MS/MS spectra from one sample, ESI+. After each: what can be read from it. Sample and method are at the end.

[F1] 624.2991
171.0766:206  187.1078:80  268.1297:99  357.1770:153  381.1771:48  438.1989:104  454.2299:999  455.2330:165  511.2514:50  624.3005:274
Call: Ion formula probably C27H42N7O10+. The call may need more than this one scan. (p = 0.55). Observed at 0.6 min.
Peak assignments: 171.0766 C7H11N2O3+; 187.1078 C8H15N2O3+; 268.1297 C12H18N3O4+; 438.1989 C19H28N5O7+; 454.2299 C20H32N5O7+; 511.2514 C22H35N6O8+; 624.3005 C27H42N7O10+ (precursor)

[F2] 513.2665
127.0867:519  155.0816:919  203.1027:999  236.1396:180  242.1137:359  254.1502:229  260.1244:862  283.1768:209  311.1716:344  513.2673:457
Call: Likely CC(C)C(NC(=O)C1CCCN1C(=O)CN)C(=O)NCC(=O)N1CCCC1C(=O)NC(CO)C(=O)O or a close isomer (C22H36N6O8, [M+H]+). Likely class: Polypeptides. (p = 0.71). Observed at 0.6 min.
Candidates for C22H36N6O8 [M+H]+, with the chance of each: CC(C)C(NC(=O)C1CCCN1C(=O)CN)C(=O)NCC(=O)N1CCCC1C(=O)NC(CO)C(=O)O (0.71); not listed (0.29)
Peak assignments: 127.0867 C6H11N2O+; 155.0816 C7H11N2O2+; 203.1027 C8H15N2O4+; 236.1396 C12H18N3O2+; 242.1137 C10H16N3O4+; 254.1502 C12H20N3O3+; 260.1244 C10H18N3O5+; 283.1768 C13H23N4O3+; 311.1716 C14H23N4O4+; 513.2673 C22H37N6O8+ (precursor)

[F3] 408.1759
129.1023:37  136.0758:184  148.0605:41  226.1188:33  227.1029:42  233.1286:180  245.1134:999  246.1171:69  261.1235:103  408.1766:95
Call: Likely Tyr-Pro-Glu, NC(Cc1ccc(O)cc1)C(=O)N1CCCC1C(=O)NC(CCC(=O)O)C(=O)O or a close isomer (C19H25N3O7, [M+H]+). (p = 0.76). Observed at 0.7 min.
Candidates for C19H25N3O7 [M+H]+, with the chance of each: Tyr-Pro-Glu, NC(Cc1ccc(O)cc1)C(=O)N1CCCC1C(=O)NC(CCC(=O)O)C(=O)O (0.76); not listed (0.24)
Peak assignments: 136.0758 C8H10NO+; 148.0605 C5H10NO4+; 227.1029 C10H15N2O4+; 233.1286 C13H17N2O2+; 245.1134 C10H17N2O5+; 261.1235 C14H17N2O3+; 408.1766 C19H26N3O7+ (precursor)

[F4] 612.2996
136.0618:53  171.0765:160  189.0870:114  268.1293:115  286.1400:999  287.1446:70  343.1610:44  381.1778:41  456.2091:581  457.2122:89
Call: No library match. No formula scored well. Low-mass fragments fit 171.0765 C7H11N2O3+, 136.0618 C5H6N5+. Observed at 0.7 min.

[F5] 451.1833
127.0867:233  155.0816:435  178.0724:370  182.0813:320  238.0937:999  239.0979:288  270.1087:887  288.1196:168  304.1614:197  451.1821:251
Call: Ion C20H27N4O8+, likely [M+H]+ of C20H26N4O8; structure open. (p = 0.99). Observed at 0.7 min.
Candidates for C20H26N4O8 [M+H]+, with the chance of each: O=C(O)CC(NC(=O)CNC(=O)C1CCCN1)C(=O)NC(Cc1ccc(O)cc1)C(=O)O (in silico) (0.10); not listed (0.90)
Peak assignments: 127.0867 C6H11N2O+; 155.0816 C7H11N2O2+; 182.0813 C9H12NO3+; 270.1087 C11H16N3O5+; 288.1196 C11H18N3O6+; 451.1821 C20H27N4O8+ (precursor)

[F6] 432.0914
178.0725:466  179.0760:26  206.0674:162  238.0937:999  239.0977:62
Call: Ion formula probably C14H19N5O9P+. (p = 0.64). Observed at 0.7 min.
Candidates for C14H18N5O9P [M+H]+, with the chance of each: COC(=O)C(C)Nc1nc2c(ncn2C2OC3COP(=O)(O)OC3C2O)c(=O)[nH]1 (in silico) (0.12); not listed (0.88)
Peak assignments: 178.0725 C7H8N5O+; 206.0674 C8H8N5O2+; 238.0937 C9H12N5O3+

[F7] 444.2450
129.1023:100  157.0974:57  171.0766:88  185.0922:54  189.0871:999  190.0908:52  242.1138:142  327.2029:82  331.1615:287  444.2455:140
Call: Ion formula probably C19H34N5O7+. (p = 0.80). Observed at 0.8 min.
Peak assignments: 129.1023 C6H13N2O+; 157.0974 C7H13N2O2+; 171.0766 C7H11N2O3+; 185.0922 C8H13N2O3+; 189.0871 C7H13N2O4+; 242.1138 C10H16N3O4+; 327.2029 C15H27N4O4+; 331.1615 C13H23N4O6+; 444.2455 C19H34N5O7+ (precursor)

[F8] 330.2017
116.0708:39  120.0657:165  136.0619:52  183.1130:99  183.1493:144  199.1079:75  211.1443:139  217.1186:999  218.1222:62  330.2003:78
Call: Tentatively Ile-Pro-Thr, CCC(C)C(N)C(=O)N1CCCC1C(=O)NC(C(=O)O)C(C)O or a related isomer (C15H27N3O5, [M+H]+). (p = 0.52). Observed at 0.8 min.
Candidates for C15H27N3O5 [M+H]+, with the chance of each: Ile-Pro-Thr, CCC(C)C(N)C(=O)N1CCCC1C(=O)NC(C(=O)O)C(C)O (0.23); Leu-Pro-Thr, CC(C)CC(N)C(=O)N1CCCC1C(=O)NC(C(=O)O)C(C)O (0.09); not listed (0.68)
Peak assignments: 120.0657 C4H10NO3+; 183.1130 C9H15N2O2+; 183.1493 C10H19N2O+; 199.1079 C9H15N2O3+; 211.1443 C11H19N2O2+; 217.1186 C9H17N2O4+; 330.2003 C15H28N3O5+ (precursor)

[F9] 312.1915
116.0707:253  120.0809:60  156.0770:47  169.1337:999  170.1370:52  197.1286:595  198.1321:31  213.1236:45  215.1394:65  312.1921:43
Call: Tentatively Pro-Val-Pro, CC(C)C(NC(=O)C1CCCN1)C(=O)N1CCCC1C(=O)O or a related isomer (C15H25N3O4, [M+H]+). (p = 0.52). Observed at 0.8 min.
Candidates for C15H25N3O4 [M+H]+, with the chance of each: Pro-Val-Pro, CC(C)C(NC(=O)C1CCCN1)C(=O)N1CCCC1C(=O)O (0.42); Val-pro-pro, CC(C)C(N)C(=O)N1CCCC1C(=O)N1CCCC1C(=O)O (0.11); not listed (0.47)
Peak assignments: 116.0707 C5H10NO2+; 120.0809 C8H10N+; 156.0770 C6H10N3O2+; 169.1337 C9H17N2O+; 197.1286 C10H17N2O2+; 213.1236 C10H17N2O3+ (C5H9NO lost); 215.1394 C10H19N2O3+ (C5H7NO lost); 312.1921 C15H26N3O4+ (precursor)

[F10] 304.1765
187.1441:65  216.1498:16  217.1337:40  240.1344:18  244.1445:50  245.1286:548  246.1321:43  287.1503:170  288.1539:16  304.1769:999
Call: Tentatively N=C(N)NCCCC1NC(=O)C(Cc2ccccc2)NC1=O or a related isomer (C15H21N5O2, [M+H]+). (p = 0.65). Observed at 0.9 min.
Candidates for C15H21N5O2 [M+H]+, with the chance of each: N=C(N)NCCCC1NC(=O)C(Cc2ccccc2)NC1=O (0.65); not listed (0.35)
Peak assignments: 187.1441 C9H19N2O2+; 217.1337 C13H17N2O+ (C2H5N3O lost); 244.1445 C14H18N3O+ (CH4N2O lost); 245.1286 C14H17N2O2+ (CH5N3 lost); 287.1503 C15H19N4O2+ (NH3 lost); 304.1769 C15H22N5O2+ (precursor)

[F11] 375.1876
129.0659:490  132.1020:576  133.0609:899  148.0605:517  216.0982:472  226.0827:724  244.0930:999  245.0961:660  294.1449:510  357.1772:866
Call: Tentatively Glu-Asn-Ile, CCC(C)C(NC(=O)C(CC(N)=O)NC(=O)C(N)CCC(=O)O)C(=O)O or a related isomer (C15H26N4O7, [M+H]+). (p = 0.51). Observed at 0.9 min.
Peak assignments: 129.0659 C5H9N2O2+; 132.1020 C6H14NO2+; 133.0609 C4H9N2O3+; 148.0605 C5H10NO4+; 216.0982 C8H14N3O4+; 226.0827 C9H12N3O4+; 244.0930 C9H14N3O5+; 294.1449 C14H20N3O4+ (CH7NO3 lost); 357.1772 C15H25N4O6+ (H2O lost)

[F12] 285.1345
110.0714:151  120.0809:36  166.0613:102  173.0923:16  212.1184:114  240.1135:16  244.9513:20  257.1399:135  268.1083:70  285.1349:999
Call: Tentatively CYCLO(-HIS-PHE), O=C1NC(Cc2cnc[nH]2)C(=O)NC1Cc1ccccc1 or a related isomer (C15H16N4O2, [M+H]+). (p = 0.65). Observed at 0.9 min.
Candidates, with the chance of each: CYCLO(-HIS-PHE), O=C1NC(Cc2cnc[nH]2)C(=O)NC1Cc1ccccc1 as [M+H]+ (0.65); Phe-his, NC(Cc1ccccc1)C(=O)NC(Cc1cnc[nH]1)C(=O)O as [M+H-H2O]+ (0.07); not listed (0.28)
Peak assignments: 110.0714 C5H8N3+; 120.0809 C8H10N+; 166.0613 C7H8N3O2+; 212.1184 C13H14N3+ (C2H3NO2 lost); 240.1135 C14H14N3O+ (CH3NO lost); 257.1399 C14H17N4O+ (CO lost); 268.1083 C15H14N3O2+ (NH3 lost); 285.1349 C15H17N4O2+ (precursor)

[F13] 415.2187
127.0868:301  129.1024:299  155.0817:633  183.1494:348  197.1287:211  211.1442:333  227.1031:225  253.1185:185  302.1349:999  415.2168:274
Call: Ion formula probably C18H31N4O7+. The call may need more than this one scan. (p = 0.56). Observed at 0.9 min.
Peak assignments: 127.0868 C6H11N2O+; 129.1024 C6H13N2O+; 155.0817 C7H11N2O2+; 183.1494 C10H19N2O+; 197.1287 C10H17N2O2+; 211.1442 C11H19N2O2+; 227.1031 C10H15N2O4+; 253.1185 C12H17N2O4+; 302.1349 C12H20N3O6+; 415.2168 C18H31N4O7+ (precursor)

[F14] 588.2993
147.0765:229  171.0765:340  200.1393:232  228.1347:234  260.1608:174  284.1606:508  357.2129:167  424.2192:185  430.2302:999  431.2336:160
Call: Ion C24H42N7O10+, likely [M+H]+ of C24H41N7O10; structure open. (p = 0.87). Observed at 1.0 min.
Peak assignments: 147.0765 C5H11N2O3+; 171.0765 C7H11N2O3+; 200.1393 C9H18N3O2+; 228.1347 C10H18N3O3+; 260.1608 C11H22N3O4+; 284.1606 C13H22N3O4+; 430.2302 C18H32N5O7+

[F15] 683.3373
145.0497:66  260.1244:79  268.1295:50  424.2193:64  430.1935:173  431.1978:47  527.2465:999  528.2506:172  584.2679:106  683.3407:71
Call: Ion formula probably C29H47N8O11+. (p = 0.59). Observed at 1.0 min.
Peak assignments: 145.0497 C6H9O4+; 260.1244 C10H18N3O5+; 268.1295 C12H18N3O4+; 430.1935 C17H28N5O8+; 527.2465 C22H35N6O9+; 584.2679 C24H38N7O10+ (C5H9NO lost); 683.3407 C29H47N8O11+ (precursor)

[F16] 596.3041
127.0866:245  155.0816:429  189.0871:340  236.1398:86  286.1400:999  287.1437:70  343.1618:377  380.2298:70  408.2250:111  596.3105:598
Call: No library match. Candidate ion formulas, none certain: C26H42N7O9+ (100% of fragment height). Low-mass fragments fit 155.0816 C7H11N2O2+, 127.0866 C6H11N2O+. Observed at 1.0 min.

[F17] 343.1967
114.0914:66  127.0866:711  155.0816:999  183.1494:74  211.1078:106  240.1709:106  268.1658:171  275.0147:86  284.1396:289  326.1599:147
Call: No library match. Candidate ion formulas, none certain: C15H27N4O5+ (82% of fragment height). Mass differences fit C2H5NO2 to 268.1658. Low-mass fragments fit 155.0816 C7H11N2O2+, 127.0866 C6H11N2O+, 114.0914 C6H12NO+. Observed at 1.1 min.

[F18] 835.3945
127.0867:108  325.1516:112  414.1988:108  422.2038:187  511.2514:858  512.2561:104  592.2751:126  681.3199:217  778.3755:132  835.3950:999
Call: Ion C36H55N10O13+, likely [M+H]+ of C36H54N10O13; structure open. (p = 0.87). Observed at 1.1 min.
Candidates for C36H54N10O13 [M+H]+, with the chance of each: CC(NC(=O)C1CCCN1C(=O)CNC(=O)C1CC(O)CN1C(=O)C1CCCN1C(=O)CNC(=O)C1CC(O)CN1C(=O)C1CCCN1C(=O)CN)C(=O)NCC(=O)O (in silico) (0.17); not listed (0.83)
Peak assignments: 127.0867 C6H11N2O+; 681.3199 C29H45N8O11+; 778.3755 C34H52N9O12+ (C2H3NO lost); 835.3950 C36H55N10O13+ (precursor)

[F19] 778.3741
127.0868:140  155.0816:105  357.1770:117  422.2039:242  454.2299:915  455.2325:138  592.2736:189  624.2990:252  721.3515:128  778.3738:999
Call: Ion C34H52N9O12+, likely [M+H]+ of C34H51N9O12; structure open. (p = 0.89). Observed at 1.1 min.
Candidates for C34H51N9O12 [M+H]+, with the chance of each: CC(NC(=O)C1CCCN1C(=O)CNC(=O)C1CC(O)CN1C(=O)C1CCCN1C(=O)CNC(=O)C1CC(O)CN1C(=O)C1CCCN1C(=O)CN)C(=O)O (in silico) (0.12); not listed (0.88)
Peak assignments: 127.0868 C6H11N2O+; 155.0816 C7H11N2O2+; 624.2990 C27H42N7O10+; 721.3515 C32H49N8O11+ (C2H3NO lost); 778.3738 C34H52N9O12+ (precursor)

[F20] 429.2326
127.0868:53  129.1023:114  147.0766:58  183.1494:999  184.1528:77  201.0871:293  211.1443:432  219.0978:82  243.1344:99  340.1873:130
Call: Ion C19H33N4O7+, likely [M+H]+ of C19H32N4O7; structure open. (p = 0.72). Observed at 1.2 min.
Peak assignments: 127.0868 C6H11N2O+; 129.1023 C6H13N2O+; 147.0766 C5H11N2O3+; 183.1494 C10H19N2O+; 201.0871 C8H13N2O4+; 211.1443 C11H19N2O2+; 219.0978 C8H15N2O5+; 243.1344 C11H19N2O4+; 340.1873 C16H26N3O5+ (C3H7NO2 lost)

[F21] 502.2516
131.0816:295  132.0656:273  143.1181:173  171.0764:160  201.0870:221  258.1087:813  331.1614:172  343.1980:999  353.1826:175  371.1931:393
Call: Ion C21H36N5O9+, likely [M+H]+ of C21H35N5O9; structure open. (p = 0.88). Observed at 1.2 min.
Peak assignments: 131.0816 C5H11N2O2+; 132.0656 C5H10NO3+; 143.1181 C7H15N2O+; 171.0764 C7H11N2O3+; 201.0870 C8H13N2O4+; 258.1087 C10H16N3O5+; 331.1614 C13H23N4O6+; 353.1826 C16H25N4O5+; 371.1931 C16H27N4O6+

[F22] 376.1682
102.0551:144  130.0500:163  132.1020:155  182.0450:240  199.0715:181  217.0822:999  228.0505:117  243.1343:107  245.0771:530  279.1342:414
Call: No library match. No formula scored well. Low-mass fragments fit 132.1020 C6H14NO2+, 130.0500 C5H8NO3+, 102.0551 C4H8NO2+. Observed at 1.2 min.

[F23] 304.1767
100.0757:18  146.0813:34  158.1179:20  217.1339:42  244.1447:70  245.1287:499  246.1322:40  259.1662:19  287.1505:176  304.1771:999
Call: Tentatively N=C(N)NCCCC1NC(=O)C(Cc2ccccc2)NC1=O or a related isomer (C15H21N5O2, [M+H]+). (p = 0.66). Observed at 1.2 min.
Candidates for C15H21N5O2 [M+H]+, with the chance of each: N=C(N)NCCCC1NC(=O)C(Cc2ccccc2)NC1=O (0.66); not listed (0.34)
Peak assignments: 217.1339 C13H17N2O+ (C2H5N3O lost); 244.1447 C14H18N3O+ (CH4N2O lost); 245.1287 C14H17N2O2+ (CH5N3 lost); 287.1505 C15H19N4O2+ (NH3 lost); 304.1771 C15H22N5O2+ (precursor)

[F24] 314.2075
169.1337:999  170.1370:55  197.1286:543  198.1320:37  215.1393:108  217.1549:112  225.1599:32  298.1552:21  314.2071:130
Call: Likely Pro-Val-Val, CC(C)C(NC(=O)C(NC(=O)C1CCCN1)C(C)C)C(=O)O or a close isomer (C15H27N3O4, [M+H]+). (p = 0.79). Observed at 1.2 min.
Candidates for C15H27N3O4 [M+H]+, with the chance of each: Pro-Val-Val, CC(C)C(NC(=O)C(NC(=O)C1CCCN1)C(C)C)C(=O)O (0.79); not listed (0.21)
Peak assignments: 169.1337 C9H17N2O+; 197.1286 C10H17N2O2+; 215.1393 C10H19N2O3+ (C5H9NO lost); 217.1549 C10H21N2O3+ (C5H7NO lost); 314.2071 C15H28N3O4+ (precursor)

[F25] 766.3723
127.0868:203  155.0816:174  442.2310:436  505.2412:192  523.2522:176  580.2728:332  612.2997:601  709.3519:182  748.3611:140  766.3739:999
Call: Ion formula probably C33H52N9O12+. (p = 0.78). Observed at 1.3 min.
Peak assignments: 127.0868 C6H11N2O+; 155.0816 C7H11N2O2+; 580.2728 C25H38N7O9+; 709.3519 C31H49N8O11+ (C2H3NO lost); 748.3611 C33H50N9O11+ (H2O lost); 766.3739 C33H52N9O12+ (precursor)

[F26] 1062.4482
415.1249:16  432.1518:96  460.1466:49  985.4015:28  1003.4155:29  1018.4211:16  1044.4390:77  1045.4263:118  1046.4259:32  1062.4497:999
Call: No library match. No formula scored well. Mass differences fit H2O to 1044.4390. Observed at 1.3 min.

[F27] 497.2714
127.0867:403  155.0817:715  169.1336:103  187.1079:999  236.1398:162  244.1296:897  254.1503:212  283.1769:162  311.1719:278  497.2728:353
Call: Likely CC(NC(=O)C1CCCN1C(=O)CNC(=O)C(NC(=O)C1CCCN1C(=O)CN)C(C)C)C(=O)O or a close isomer (C22H36N6O7, [M+H]+). (p = 0.74). Observed at 1.3 min.
Candidates for C22H36N6O7 [M+H]+, with the chance of each: CC(NC(=O)C1CCCN1C(=O)CNC(=O)C(NC(=O)C1CCCN1C(=O)CN)C(C)C)C(=O)O (0.74); not listed (0.26)
Peak assignments: 127.0867 C6H11N2O+; 155.0817 C7H11N2O2+; 169.1336 C9H17N2O+; 187.1079 C8H15N2O3+; 236.1398 C12H18N3O2+; 244.1296 C10H18N3O4+; 254.1503 C12H20N3O3+; 283.1769 C13H23N4O3+; 311.1719 C14H23N4O4+; 497.2728 C22H37N6O7+ (precursor)

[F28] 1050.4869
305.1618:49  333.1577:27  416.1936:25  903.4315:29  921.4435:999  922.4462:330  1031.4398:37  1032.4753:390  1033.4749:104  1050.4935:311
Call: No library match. No formula scored well. Mass differences fit H2O to 1032.4753, C5H7NO3 to 921.4435. Observed at 1.4 min.

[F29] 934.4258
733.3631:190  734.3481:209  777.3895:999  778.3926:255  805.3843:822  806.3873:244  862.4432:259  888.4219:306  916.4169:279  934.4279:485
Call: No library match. No formula scored well. Mass differences fit H2O to 916.4169, CH2O2 to 888.4219, C5H7NO3 to 805.3843. Observed at 1.5 min.

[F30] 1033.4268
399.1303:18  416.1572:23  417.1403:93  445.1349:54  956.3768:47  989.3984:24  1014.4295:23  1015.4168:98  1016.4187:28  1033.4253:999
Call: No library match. No formula scored well. Mass differences fit H2O to 1015.4168. Observed at 1.5 min.

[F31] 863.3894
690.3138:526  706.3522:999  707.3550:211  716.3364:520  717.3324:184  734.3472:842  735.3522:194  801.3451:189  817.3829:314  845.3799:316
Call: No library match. No formula scored well. Mass differences fit H2O to 845.3799, CH2O2 to 817.3829, C5H7NO3 to 734.3472, C6H10O4 to 717.3324. Observed at 1.5 min.

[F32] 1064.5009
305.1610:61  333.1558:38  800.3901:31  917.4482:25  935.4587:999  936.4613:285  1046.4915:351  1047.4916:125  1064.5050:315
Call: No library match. No formula scored well. Mass differences fit H2O to 1046.4915, C5H7NO3 to 935.4587. Observed at 1.5 min.

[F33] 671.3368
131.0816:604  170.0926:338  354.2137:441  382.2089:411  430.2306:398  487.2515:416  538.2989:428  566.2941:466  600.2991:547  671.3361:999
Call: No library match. No formula scored well. Low-mass fragments fit 170.0926 C7H12N3O2+, 131.0816 C5H11N2O2+. Observed at 1.6 min.

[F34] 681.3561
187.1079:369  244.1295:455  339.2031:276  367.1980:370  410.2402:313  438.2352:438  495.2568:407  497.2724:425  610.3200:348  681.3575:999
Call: Ion C30H49N8O10+, likely [M+H]+ of C30H48N8O10; structure open. (p = 0.82). Observed at 1.6 min.
Candidates for C30H48N8O10 [M+H]+, with the chance of each: CC(N)C(=O)N1CC(O)CC1C(=O)NCC(=O)N1CCCC1C(=O)NC(C(=O)NCC(=O)N1CCCC1C(=O)NC(C)C(=O)O)C(C)C (in silico) (0.13); not listed (0.87)
Peak assignments: 187.1079 C8H15N2O3+; 244.1295 C10H18N3O4+; 495.2568 C22H35N6O7+; 497.2724 C22H37N6O7+; 610.3200 C27H44N7O9+ (C3H5NO lost); 681.3575 C30H49N8O10+ (precursor)

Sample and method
Source: Pseudomonas sp. GM30
Acquired on: Q Exactive
Study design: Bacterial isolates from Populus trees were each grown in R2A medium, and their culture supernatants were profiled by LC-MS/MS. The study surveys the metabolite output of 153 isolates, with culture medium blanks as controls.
Material: culture supernatant
Method: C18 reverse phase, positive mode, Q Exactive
Strain: Pseudomonas sp. GM30
Extract: methanol-water (1:1)
Medium: R2A
Study: Populus trees 153 microbial isolates
Tags: Populus tree, Plant-microbiome
